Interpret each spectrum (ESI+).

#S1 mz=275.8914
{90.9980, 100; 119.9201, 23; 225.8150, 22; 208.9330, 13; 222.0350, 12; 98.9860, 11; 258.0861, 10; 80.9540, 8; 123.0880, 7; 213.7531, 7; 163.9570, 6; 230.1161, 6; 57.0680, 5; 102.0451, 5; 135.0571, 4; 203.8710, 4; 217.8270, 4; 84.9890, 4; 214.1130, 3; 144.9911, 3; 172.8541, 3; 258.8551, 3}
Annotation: Reads as inorganic or metal-containing ion. A better scan would help confirm this. (p = 0.78). It comes off at 6.1 min.

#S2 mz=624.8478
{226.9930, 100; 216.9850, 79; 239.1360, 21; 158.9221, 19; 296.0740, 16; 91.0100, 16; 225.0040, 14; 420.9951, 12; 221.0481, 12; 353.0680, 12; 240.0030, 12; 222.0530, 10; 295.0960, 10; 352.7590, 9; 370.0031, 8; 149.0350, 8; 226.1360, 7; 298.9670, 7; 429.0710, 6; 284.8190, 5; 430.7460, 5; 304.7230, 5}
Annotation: Reads as inorganic or metal-containing ion. A better scan would help confirm this. (p = 0.78). It comes off at 6.1 min.

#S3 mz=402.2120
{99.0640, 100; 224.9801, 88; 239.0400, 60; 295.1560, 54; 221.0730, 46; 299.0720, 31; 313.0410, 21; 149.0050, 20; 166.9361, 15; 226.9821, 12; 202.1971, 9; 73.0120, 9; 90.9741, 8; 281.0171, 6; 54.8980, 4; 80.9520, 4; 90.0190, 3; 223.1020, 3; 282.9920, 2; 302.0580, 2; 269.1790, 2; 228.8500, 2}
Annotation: Reads as siloxane background ion. A better scan would help confirm this. (p = 0.93). It comes off at 6.1 min.

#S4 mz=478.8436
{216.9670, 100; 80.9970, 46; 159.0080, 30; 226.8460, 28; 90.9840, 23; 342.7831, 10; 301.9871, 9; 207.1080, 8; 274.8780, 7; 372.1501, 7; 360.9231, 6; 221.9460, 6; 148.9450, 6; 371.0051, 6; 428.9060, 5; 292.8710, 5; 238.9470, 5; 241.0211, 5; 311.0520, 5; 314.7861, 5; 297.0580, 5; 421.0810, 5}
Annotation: Reads as inorganic or metal-containing ion. A better scan would help confirm this. (p = 0.78). It comes off at 6.1 min.

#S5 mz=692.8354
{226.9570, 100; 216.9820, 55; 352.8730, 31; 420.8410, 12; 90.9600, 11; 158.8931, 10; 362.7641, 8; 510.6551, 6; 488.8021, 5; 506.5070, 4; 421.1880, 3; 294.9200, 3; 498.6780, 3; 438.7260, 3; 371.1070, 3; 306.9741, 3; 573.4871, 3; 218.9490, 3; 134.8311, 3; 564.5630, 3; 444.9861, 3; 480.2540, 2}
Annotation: Reads as inorganic or metal-containing ion. (p = 0.65). It comes off at 6.1 min.

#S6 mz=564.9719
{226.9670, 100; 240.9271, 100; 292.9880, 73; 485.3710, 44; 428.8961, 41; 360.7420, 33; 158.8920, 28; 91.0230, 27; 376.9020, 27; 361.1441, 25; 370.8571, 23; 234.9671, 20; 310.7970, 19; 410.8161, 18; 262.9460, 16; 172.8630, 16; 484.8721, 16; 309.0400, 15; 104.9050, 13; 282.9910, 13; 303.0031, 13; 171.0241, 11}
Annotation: Reads as inorganic or metal-containing ion. (p = 0.65). It comes off at 6.1 min.

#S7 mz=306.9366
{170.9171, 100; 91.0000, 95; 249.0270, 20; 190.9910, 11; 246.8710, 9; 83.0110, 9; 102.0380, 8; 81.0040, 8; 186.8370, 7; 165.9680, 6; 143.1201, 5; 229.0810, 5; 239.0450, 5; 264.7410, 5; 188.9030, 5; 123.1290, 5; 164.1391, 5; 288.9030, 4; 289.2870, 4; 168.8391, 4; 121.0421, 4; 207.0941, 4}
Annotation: Reads as inorganic or metal-containing ion. A better scan would help confirm this. (p = 0.78). It comes off at 6.1 min.

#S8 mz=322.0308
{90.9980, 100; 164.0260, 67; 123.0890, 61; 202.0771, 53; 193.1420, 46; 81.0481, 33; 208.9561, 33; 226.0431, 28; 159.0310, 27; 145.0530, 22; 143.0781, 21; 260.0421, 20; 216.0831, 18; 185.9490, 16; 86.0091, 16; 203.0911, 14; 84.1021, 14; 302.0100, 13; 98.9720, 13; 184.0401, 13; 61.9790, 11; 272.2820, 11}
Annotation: Formula: undetermined. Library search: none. It comes off at 6.1 min.

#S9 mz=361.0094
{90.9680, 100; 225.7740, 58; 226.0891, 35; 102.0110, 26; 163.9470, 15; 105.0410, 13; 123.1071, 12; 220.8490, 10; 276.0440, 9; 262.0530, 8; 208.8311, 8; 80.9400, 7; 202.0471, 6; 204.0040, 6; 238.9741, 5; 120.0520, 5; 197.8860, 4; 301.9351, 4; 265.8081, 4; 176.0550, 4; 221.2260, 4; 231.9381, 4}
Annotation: Reads as inorganic or metal-containing ion. A better scan would help confirm this. (p = 0.78). It comes off at 6.1 min.

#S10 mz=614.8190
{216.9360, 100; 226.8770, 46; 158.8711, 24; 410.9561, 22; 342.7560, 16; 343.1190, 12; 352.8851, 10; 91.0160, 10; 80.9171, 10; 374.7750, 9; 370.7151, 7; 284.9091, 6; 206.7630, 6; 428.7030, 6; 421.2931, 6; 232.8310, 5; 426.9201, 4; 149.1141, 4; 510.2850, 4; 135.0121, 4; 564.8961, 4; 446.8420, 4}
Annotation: Reads as inorganic or metal-containing ion. (p = 0.65). It comes off at 6.1 min.

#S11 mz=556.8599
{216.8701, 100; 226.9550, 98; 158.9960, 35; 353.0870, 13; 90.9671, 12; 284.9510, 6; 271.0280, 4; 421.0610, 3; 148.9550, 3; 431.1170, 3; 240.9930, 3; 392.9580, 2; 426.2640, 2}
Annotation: Reads as inorganic or metal-containing ion. (p = 0.65). It comes off at 6.1 min.

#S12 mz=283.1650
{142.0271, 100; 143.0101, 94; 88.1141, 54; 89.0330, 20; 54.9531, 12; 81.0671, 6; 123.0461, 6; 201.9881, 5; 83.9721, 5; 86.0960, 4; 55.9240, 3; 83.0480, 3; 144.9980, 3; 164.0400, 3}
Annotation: Best ion formula, uncertain: C14H23N2O4+. A better scan would help confirm this. It comes off at 6.1 min.

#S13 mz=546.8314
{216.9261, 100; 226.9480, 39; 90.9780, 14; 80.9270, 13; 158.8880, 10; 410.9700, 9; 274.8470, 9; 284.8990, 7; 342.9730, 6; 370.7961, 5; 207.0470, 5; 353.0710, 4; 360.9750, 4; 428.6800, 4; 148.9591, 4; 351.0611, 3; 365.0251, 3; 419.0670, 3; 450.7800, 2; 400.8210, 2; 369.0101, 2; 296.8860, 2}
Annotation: Reads as inorganic or metal-containing ion. (p = 0.65). It comes off at 6.1 min.

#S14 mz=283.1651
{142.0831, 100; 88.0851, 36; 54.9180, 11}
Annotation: Best ion formula, uncertain: C14H23N2O4+. A better scan would help confirm this. Some main peaks are unassigned, so the spectrum may be mixed. It comes off at 6.1 min.

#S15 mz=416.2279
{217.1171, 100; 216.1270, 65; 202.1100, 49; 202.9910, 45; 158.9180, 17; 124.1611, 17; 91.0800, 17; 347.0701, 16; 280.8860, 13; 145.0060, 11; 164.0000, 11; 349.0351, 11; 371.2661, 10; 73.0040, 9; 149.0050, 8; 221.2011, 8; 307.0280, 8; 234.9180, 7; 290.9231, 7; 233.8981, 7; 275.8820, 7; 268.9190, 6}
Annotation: Best ion formula, uncertain: C20H34NO8+. A better scan would help confirm this. Some main peaks are unassigned, so the spectrum may be mixed. It comes off at 6.1 min.

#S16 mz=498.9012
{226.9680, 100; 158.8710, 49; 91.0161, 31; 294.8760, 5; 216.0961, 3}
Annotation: Reads as inorganic or metal-containing ion. (p = 0.65). It comes off at 6.1 min.

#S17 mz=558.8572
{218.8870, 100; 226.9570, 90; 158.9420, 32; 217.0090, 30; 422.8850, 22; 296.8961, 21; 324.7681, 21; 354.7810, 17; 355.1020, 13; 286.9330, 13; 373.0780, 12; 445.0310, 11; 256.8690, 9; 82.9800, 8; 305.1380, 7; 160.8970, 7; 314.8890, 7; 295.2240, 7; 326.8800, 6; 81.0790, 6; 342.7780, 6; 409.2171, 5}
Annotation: Reads as inorganic or metal-containing ion. (p = 0.65). It comes off at 6.1 min.

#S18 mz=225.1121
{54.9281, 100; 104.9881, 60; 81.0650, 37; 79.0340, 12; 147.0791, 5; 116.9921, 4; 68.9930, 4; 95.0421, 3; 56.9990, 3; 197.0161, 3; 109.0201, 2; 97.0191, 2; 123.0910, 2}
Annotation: The ion is C12H17O4+. A better scan would help confirm this. Some main peaks are unassigned, so the spectrum may be mixed. It comes off at 6.1 min.

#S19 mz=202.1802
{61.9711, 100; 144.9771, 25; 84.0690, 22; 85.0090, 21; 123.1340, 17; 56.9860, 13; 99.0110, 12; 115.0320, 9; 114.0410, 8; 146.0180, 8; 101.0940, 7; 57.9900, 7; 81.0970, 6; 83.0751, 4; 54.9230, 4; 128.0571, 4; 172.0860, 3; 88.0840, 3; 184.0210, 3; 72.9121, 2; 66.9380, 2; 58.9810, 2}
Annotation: Best ion formula, uncertain: C11H24NO2+. It comes off at 6.1 min.

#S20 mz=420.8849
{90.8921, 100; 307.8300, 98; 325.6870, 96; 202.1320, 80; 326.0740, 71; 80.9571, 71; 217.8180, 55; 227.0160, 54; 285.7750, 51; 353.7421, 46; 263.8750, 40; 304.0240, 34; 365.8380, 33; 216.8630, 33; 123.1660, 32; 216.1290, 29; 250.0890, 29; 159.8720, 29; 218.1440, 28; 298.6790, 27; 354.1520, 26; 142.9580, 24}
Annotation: Reads as inorganic or metal-containing ion. A better scan would help confirm this. (p = 0.78). It comes off at 6.1 min.

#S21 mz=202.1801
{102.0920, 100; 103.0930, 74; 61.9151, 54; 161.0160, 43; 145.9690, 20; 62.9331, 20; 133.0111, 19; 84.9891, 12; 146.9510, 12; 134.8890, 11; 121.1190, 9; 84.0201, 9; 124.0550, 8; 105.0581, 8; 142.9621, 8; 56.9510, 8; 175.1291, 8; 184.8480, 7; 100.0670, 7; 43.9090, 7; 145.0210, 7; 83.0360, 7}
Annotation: Best ion formula, uncertain: C11H24NO2+. Some main peaks are unassigned, so the spectrum may be mixed. It comes off at 6.1 min.

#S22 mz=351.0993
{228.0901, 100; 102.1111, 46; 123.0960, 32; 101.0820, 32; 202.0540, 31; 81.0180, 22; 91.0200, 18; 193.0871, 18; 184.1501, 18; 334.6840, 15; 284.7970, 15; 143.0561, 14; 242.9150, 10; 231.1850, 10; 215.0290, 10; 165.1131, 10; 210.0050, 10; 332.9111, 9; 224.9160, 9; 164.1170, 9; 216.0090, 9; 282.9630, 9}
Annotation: Formula: undetermined. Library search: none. It comes off at 6.1 min.

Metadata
Sample origin: Homo sapiens
Mass spectrometer: Orbitrap Eclipse
Method: MS/MS in quadrupole linear ion trap
Material: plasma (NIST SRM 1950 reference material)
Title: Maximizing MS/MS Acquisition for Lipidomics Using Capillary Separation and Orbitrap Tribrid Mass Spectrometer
